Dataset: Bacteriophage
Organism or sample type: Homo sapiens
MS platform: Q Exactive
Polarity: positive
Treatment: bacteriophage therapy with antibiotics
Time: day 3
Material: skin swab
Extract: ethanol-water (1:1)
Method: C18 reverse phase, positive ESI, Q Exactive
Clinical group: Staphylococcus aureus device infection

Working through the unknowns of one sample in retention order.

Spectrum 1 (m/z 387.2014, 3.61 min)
**major [over 50%]** 387.2021 [C19H31O8+ precursor] 189.1123 [C9H17O4+] 143.0704 [C7H11O3+] 125.0962 [C8H13O+] 97.1013 [C7H13+]
**moderate [10 to 50%]** 227.1285 [C12H19O4+] 175.0967 [C8H15O4+] 125.0600 [C7H9O2+] 107.0855 [C8H11+] 97.0650 [C6H9O+] 83.0859 [C6H11+] 79.0546 [C6H7+] 69.0704 [C5H9+] 55.0549 [C4H7+]
Annotation: C19H31O8+; most likely C19H30O8 as [M+H]+. No structure assigned. Confidence 0.79.

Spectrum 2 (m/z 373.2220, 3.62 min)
**major [over 50%]** 175.0966 [C8H15O4+] 83.0858 [C6H11+]
**moderate [10 to 50%]** 373.2242 [C19H33O7+ precursor] 189.1122 [C9H17O4+] 157.0862 [C8H13O3+] 129.0912 [C7H13O2+] 125.0963 [C8H13O+] 111.0805 [C7H11O+] 107.0857 [C8H11+] 97.1013 [C7H13+] 79.0546 [C6H7+] 69.0704 [C5H9+] 55.0548 [C4H7+]
**minor [up to 10%]** 245.1383 [C12H21O5+]
Annotation: Ion formula probably C19H33O7+. Confidence 0.88.

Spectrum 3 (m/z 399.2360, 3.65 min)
**major [over 50%]** 399.2361 [C19H36NaO7+ precursor]
**moderate [10 to 50%]** 183.0998 [C8H16NaO3+] 149.0598 [C9H9O2+]
**minor [up to 10%]** 239.1250 [C11H20NaO4+] 217.1441 [C11H21O4+] 216.2699 193.0866 [C11H13O3+] 141.8443 137.9742 105.0334 [C7H5O+] 99.9072 89.0595 [C4H9O2+] 77.8773
Annotation: C19H36NaO7+; most likely C19H36O7 as [M+Na]+. No structure assigned. Confidence 0.84.

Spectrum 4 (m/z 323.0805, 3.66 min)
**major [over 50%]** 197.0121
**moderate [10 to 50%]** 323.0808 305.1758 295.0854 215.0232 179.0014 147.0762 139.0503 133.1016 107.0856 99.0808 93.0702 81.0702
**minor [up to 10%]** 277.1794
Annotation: Likely metal adduct ion. This scan alone may not settle the call. Confidence 0.69.

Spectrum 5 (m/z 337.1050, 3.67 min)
**major [over 50%]** 337.1047 [C18H18NaO5+ precursor]
**moderate [10 to 50%]** 149.0600 [C9H9O2+] 99.0442 [C5H7O2+]
**minor [up to 10%]** 283.7662 251.1035 171.0521 157.1023 [C12H13+] 125.1072 107.0856 [C8H11+] 107.0296 105.0336 [C7H5O+] 95.0491 [C6H7O+] 67.0547 [C5H7+]
Annotation: Ion formula probably C18H18NaO5+. This scan alone may not settle the call. Confidence 0.79.

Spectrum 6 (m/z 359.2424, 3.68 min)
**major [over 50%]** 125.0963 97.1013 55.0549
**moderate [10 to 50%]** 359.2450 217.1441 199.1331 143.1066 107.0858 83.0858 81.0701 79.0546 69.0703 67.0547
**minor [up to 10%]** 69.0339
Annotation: By mass alone: 143.1066 C8H15O2+, 125.0963 C8H13O+, 107.0858 C8H11+, 97.1013 C7H13+, 83.0858 C6H11+, 81.0701 C6H9+, 79.0546 C6H7+, 69.0703 C5H9+, 69.0339 C4H5O+, 67.0547 C5H7+.

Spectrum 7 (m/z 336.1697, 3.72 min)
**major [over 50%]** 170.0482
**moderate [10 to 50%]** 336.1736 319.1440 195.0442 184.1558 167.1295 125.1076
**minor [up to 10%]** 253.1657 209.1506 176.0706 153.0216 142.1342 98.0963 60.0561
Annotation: Losses from the precursor: NH3 to 319.1440. Formula candidates: C12H26N5O4S+ (score 0.83, explains 92%). The first would be C12H25N5O4S as [M+H]+. If C12H26N5O4S+: assigned ions: 319.1440 C12H23N4O4S+, 253.1657 C12H21N4O2+, 209.1506 C8H21N2O4+, 195.0442 C5H11N2O4S+, 184.1558 C8H18N5+, 176.0706 C10H10NO2+, 170.0482 C4H12NO4S+, 167.1295 C8H15N4+, 153.0216 C4H9O4S+, 142.1342 C7H16N3+, 125.1076 C7H13N2+, 98.0963 C6H12N+.

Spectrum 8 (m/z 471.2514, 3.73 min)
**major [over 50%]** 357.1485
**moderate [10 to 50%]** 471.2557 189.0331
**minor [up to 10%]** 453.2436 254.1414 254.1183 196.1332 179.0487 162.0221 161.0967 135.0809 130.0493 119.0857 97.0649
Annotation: By mass alone: 135.0809 C9H11O+. Formula candidates: C23H39N2O6S+ (score 0.18, explains 81%).

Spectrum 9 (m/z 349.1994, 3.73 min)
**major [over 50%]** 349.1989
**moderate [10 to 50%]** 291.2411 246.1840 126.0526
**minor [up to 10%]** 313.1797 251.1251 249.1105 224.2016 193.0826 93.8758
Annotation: Ion formula probably C18H30NaO5+. Another ion of the same compound would help confirm this.

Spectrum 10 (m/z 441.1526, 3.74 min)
**major [over 50%]** 441.1519 [C22H26NaO8+ precursor]
**moderate [10 to 50%]** 267.1203 [C12H20NaO5+] 197.0789 [C8H14NaO4+]
**minor [up to 10%]** 359.2329 344.9182 253.1057 [C11H18NaO5+] 245.1383 [C12H21O5+] 239.1250 [C11H20NaO4+] 211.0941 [C9H16NaO4+] 175.0966 [C8H15O4+] 158.1740 125.0966 [C8H13O+] 111.0805 [C7H11O+] 83.0855 [C6H11+]
Annotation: C22H26NaO8+; most likely C22H26O8 as [M+Na]+. No structure assigned. Confidence 0.71.

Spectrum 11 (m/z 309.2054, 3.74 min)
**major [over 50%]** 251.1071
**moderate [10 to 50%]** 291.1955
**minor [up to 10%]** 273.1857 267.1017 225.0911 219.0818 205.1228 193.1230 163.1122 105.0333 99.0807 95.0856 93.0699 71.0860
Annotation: Composition C18H29O4+; not identified further. This scan alone may not settle the call. Some main peaks are unassigned, so the spectrum may be mixed.

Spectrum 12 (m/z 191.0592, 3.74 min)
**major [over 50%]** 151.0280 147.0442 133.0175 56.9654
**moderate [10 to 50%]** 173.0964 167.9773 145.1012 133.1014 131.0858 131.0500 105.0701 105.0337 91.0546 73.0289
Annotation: Reads as calcium adduct ion (CaC6H15O4+). Confidence 0.63.

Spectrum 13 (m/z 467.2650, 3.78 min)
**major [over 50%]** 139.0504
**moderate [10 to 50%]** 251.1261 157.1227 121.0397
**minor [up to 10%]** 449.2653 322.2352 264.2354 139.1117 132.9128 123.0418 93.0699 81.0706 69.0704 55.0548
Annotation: By mass alone: 157.1227 C9H17O2+, 139.1117 C9H15O+, 139.0504 C6H7N2O2+, 93.0699 C7H9+, 69.0704 C5H9+. Formula candidates: C26H35N4O4+ (score 0.16, explains 69%).

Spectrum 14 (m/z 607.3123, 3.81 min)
**major [over 50%]** 387.2060 [C25H27N2O2+] 369.1957 [C25H25N2O+]
**moderate [10 to 50%]** 351.1850 [C25H23N2+] 287.1161 [C16H17NO4+•] 269.1062 229.0747
**minor [up to 10%]** 410.2215 333.1755 331.8644 184.8017 179.8469 58.0784
Annotation: C33H43N4O7+; most likely C33H42N4O7 as [M+H]+. No structure assigned. This scan alone may not settle the call. Confidence 0.88.

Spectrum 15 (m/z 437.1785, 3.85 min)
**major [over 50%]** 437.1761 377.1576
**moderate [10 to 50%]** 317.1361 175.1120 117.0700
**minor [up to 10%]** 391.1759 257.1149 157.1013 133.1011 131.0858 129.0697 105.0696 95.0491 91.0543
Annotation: Losses from the precursor: C2H4O2 to 377.1576. By mass alone: 157.1013 C12H13+, 133.1011 C10H13+, 131.0858 C10H11+, 129.0697 C10H9+, 117.0700 C9H9+, 105.0696 C8H9+, 95.0491 C6H7O+, 91.0543 C7H7+. Formula candidates: C20H30NaO9+ (score 0.28, explains 90%).

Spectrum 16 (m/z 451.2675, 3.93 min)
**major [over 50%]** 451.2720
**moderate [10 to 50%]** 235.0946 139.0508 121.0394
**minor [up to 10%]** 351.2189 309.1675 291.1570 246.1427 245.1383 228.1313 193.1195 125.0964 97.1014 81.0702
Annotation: By mass alone: 139.0508 C6H7N2O2+, 125.0964 C8H13O+, 121.0394 C6H5N2O+, 97.1014 C7H13+, 81.0702 C6H9+.

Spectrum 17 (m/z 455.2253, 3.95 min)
**major [over 50%]** 455.2245 [C21H36NaO9+ precursor]
**moderate [10 to 50%]** 267.1211 [C12H20NaO5+] 211.0942 [C9H16NaO4+]
**minor [up to 10%]** 245.1386 [C12H21O5+] 189.1123 [C9H17O4+] 171.1014 [C9H15O3+] 165.0904 [C10H13O2+] 125.0958 [C8H13O+] 125.0875 111.0806 [C7H11O+] 107.0851 [C8H11+] 97.1012 [C7H13+] 74.9766
Annotation: Ion formula probably C21H36NaO9+.

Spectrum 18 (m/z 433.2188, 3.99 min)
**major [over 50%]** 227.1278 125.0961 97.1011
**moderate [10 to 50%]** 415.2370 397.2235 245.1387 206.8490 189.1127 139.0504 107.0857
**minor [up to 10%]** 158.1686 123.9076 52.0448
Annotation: By mass alone: 139.0504 C6H7N2O2+, 125.0961 C8H13O+, 107.0857 C8H11+, 97.1011 C7H13+. Formula candidates: C19H33N2O9+ (score 0.21, explains 66%).

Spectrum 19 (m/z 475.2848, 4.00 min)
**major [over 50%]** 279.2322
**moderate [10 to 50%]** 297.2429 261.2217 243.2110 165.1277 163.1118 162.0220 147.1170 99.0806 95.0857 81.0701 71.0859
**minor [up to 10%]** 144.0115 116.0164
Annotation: Formula candidates: C31H39O4+ (score 0.71, explains 87%); C23H43N2O6S+ (score 0.17, explains 100%). If C31H39O4+: main product ions: 279.2322 C18H31O2+, 261.2217 C18H29O+, 243.2110 C18H27+, 165.1277 C11H17O+, 163.1118 C11H15O+, 147.1170 C11H15+, 99.0806 C6H11O+, 95.0857 C7H11+, 81.0701 C6H9+, 71.0859 C5H11+.

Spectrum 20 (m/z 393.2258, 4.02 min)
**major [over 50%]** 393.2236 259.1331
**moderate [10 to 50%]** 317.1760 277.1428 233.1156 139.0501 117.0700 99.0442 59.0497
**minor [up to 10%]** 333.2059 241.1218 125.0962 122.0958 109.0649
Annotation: Ion formula probably C20H34NaO6+. This scan alone may not settle the call.

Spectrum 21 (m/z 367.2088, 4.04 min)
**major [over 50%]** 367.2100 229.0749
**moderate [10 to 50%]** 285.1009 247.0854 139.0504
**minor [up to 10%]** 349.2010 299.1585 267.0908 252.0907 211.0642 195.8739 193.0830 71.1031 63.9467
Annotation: Ion formula probably C18H32NaO6+. This scan alone may not settle the call.

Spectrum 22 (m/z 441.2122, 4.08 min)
**major [over 50%]** 201.1274 [C14H17O+] 143.0856 [C11H11+] 117.0701 [C9H9+] 95.0493 [C6H7O+]
**moderate [10 to 50%]** 183.1164 [C14H15+] 159.1173 [C12H15+] 157.1015 [C12H13+] 155.0859 [C12H11+] 131.0854 [C10H11+] 121.0652 [C8H9O+] 119.0856 [C9H11+] 105.0702 [C8H9+] 91.0542 [C7H7+] 81.0702 [C6H9+]
Annotation: C22H33O9+; most likely C22H32O9 as [M+H]+. No structure assigned. Confidence 0.86.

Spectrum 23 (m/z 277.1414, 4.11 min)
**major [over 50%]** 277.1414 [C14H22NaO4+ precursor]
**moderate [10 to 50%]** 259.1680 149.1328 [C11H17+] 135.1169 [C10H15+] 133.1011 [C10H13+] 121.1013 [C9H13+] 119.0857 [C9H11+] 109.1015 [C8H13+] 107.0856 [C8H11+] 95.0857 [C7H11+] 93.0699 [C7H9+] 81.0701 [C6H9+] 79.0545 [C6H7+] 67.0547 [C5H7+]
Annotation: C14H22NaO4+; most likely C14H22O4 as [M+Na]+. No structure assigned. Confidence 0.87.

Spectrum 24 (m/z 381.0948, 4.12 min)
**major [over 50%]** 381.0951 [C19H18NaO7+ precursor] 233.0788 [C11H14NaO4+]
**minor [up to 10%]** 363.2176 321.1713 201.1278 193.0845 117.0700 95.0491 [C6H7O+] 93.0698 81.0702
Annotation: C19H18NaO7+; most likely C19H18O7 as [M+Na]+. No structure assigned. This scan alone may not settle the call. Confidence 0.72.

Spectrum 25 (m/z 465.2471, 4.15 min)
**major [over 50%]** 465.2448 [C23H38NaO8+ precursor] 249.1096 [C12H18NaO4+]
**moderate [10 to 50%]** 305.1364 [C15H22NaO5+]
**minor [up to 10%]** 217.1446 [C11H21O4+] 140.0131 125.0960 [C8H13O+] 123.0420 [C5H8NaO2+] 107.0854 [C8H11+] 105.0699 [C8H9+]
Annotation: Ion formula probably C23H38NaO8+. This scan alone may not settle the call. Confidence 0.65.

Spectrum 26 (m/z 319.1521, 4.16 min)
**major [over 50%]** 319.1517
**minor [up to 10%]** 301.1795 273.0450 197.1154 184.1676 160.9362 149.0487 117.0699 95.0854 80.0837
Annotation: Ion formula probably C16H24NaO5+. This scan alone may not settle the call.

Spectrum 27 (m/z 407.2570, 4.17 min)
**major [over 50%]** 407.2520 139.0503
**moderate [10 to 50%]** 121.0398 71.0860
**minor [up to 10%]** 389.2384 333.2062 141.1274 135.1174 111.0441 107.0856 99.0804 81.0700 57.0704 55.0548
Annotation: By mass alone: 141.1274 C9H17O+, 139.0503 C6H7N2O2+, 111.0441 C6H7O2+, 99.0804 C6H11O+, 81.0700 C6H9+, 71.0860 C5H11+, 57.0704 C4H9+.

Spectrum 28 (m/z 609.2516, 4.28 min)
**major [over 50%]** 609.2505 [C28H42NaO13+ precursor] 549.2309 [C26H38NaO11+] 227.1434 [C16H19O+] 143.0858 [C11H11+]
**moderate [10 to 50%]** 489.2088 [C24H34NaO9+] 429.1880 [C22H30NaO7+] 369.1679 [C20H26NaO5+] 169.1011 [C13H13+] 141.0701 [C11H9+] 129.0697 [C10H9+] 117.0699 [C9H9+] 105.0701 [C8H9+] 95.0491 [C6H7O+] 79.0545 [C6H7+]
Annotation: C28H42NaO13+; most likely C28H42O13 as [M+Na]+. No structure assigned. Confidence 0.85.

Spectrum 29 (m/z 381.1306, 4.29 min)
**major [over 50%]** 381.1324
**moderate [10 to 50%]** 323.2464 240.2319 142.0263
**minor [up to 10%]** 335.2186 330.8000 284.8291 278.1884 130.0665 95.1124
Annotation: Ion formula probably C20H22NaO6+. This scan alone may not settle the call.
